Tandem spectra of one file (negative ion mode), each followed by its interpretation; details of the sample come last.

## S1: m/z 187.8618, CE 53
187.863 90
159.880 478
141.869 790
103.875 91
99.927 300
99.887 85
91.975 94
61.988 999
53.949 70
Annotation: Reads as inorganic or metal-containing ion. (p = 0.80) The spectrum may be mixed. Retention time: 10.4 min.

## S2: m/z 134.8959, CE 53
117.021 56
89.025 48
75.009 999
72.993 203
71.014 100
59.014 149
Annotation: Not annotated. The spectrum may be mixed. Retention time: 10.5 min.

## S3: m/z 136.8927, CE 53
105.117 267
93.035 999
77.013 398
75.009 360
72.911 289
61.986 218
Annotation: No confident match or formula. Retention time: 10.5 min.

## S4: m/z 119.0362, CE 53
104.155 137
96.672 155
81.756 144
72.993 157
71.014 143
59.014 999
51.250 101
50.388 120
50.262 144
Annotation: Ion formula probably C5H3N4-. This ion alone may not settle the call. Much of the strong signal is not assigned to this ion. Retention time: 10.5 min.

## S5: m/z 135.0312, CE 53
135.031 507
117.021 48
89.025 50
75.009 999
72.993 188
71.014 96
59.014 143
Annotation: Not annotated. Retention time: 10.5 min.

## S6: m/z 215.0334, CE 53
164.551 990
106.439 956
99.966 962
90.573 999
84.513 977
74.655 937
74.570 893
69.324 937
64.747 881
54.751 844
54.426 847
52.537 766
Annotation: Ion formula probably C7H8ClN4O2-. This ion alone may not settle the call. Much of the strong signal is not assigned to this ion. Retention time: 10.5 min.

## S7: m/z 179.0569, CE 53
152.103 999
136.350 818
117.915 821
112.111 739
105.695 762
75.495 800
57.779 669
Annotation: Ion formula probably C7H7N4O2-. This scan alone may not settle the call. Much of the strong signal is not assigned to this ion. Retention time: 10.5 min.

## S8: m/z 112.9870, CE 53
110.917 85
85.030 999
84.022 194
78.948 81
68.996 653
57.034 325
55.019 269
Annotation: Not annotated. Retention time: 10.6 min.

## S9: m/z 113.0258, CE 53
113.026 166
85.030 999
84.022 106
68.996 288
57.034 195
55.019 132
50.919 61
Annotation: Not annotated. The spectrum may be mixed. Retention time: 10.6 min.

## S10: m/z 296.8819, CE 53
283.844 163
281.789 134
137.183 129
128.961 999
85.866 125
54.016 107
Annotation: Reads as inorganic or metal-containing ion. (p = 0.65). Retention time: 10.6 min.

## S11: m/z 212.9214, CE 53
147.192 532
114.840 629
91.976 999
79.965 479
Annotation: Reads as inorganic or metal-containing ion. (p = 0.65). Retention time: 10.7 min.

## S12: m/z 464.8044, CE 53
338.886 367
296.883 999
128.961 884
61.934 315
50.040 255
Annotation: Reads as inorganic or metal-containing ion. (p = 0.65). Retention time: 10.7 min.

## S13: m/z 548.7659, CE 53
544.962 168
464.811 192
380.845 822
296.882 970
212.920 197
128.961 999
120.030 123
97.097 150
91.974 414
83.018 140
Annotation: Reads as inorganic or metal-containing ion. (p = 0.80). Retention time: 10.7 min.

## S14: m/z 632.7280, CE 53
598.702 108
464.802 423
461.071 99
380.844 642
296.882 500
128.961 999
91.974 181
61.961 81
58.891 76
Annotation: Reads as inorganic or metal-containing ion. (p = 0.80). Retention time: 10.7 min.

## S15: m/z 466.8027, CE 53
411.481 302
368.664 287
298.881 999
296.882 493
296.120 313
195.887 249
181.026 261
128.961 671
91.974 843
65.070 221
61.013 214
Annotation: Reads as inorganic or metal-containing ion. (p = 0.80). Retention time: 10.7 min.

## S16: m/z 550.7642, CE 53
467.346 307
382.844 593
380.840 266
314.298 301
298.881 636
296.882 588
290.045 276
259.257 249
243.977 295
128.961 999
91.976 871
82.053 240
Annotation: Reads as inorganic or metal-containing ion. (p = 0.80). Retention time: 10.7 min.

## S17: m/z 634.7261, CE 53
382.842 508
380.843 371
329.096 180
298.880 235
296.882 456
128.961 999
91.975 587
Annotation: Reads as inorganic or metal-containing ion. (p = 0.80). Retention time: 10.7 min.

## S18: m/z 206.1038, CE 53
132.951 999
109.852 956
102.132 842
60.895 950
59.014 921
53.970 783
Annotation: Ion formula probably C8H16NO5-. This scan alone may not settle the call. Much of the strong signal is not assigned to this ion. Retention time: 10.8 min.

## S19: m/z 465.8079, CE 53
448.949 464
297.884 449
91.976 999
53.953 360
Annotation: Reads as inorganic or metal-containing ion. (p = 0.65). Retention time: 10.8 min.

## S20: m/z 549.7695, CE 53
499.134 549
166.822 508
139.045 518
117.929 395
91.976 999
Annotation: Reads as inorganic or metal-containing ion. (p = 0.65). Retention time: 10.8 min.

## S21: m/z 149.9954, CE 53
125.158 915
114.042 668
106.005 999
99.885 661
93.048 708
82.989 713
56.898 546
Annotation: Reads as inorganic or metal-containing ion. This scan alone may not settle the call. (p = 0.78). Retention time: 10.8 min.

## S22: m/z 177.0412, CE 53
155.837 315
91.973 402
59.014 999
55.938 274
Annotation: Ion formula probably C7H5N4O2-. This scan alone may not settle the call. Retention time: 10.9 min.

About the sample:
Organism or sample type: Rattus norvegicus
Mass spectrometer: Thermo Q Exactive Orbitrap
Preparation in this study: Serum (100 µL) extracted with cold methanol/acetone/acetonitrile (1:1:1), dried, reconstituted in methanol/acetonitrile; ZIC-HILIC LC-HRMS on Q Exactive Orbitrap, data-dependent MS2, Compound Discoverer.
Time: 3 weeks treatment
Health: control (group housed)
Material: serum
Treatment: vehicle (saline)
Sample metadata: group: Control
Dataset: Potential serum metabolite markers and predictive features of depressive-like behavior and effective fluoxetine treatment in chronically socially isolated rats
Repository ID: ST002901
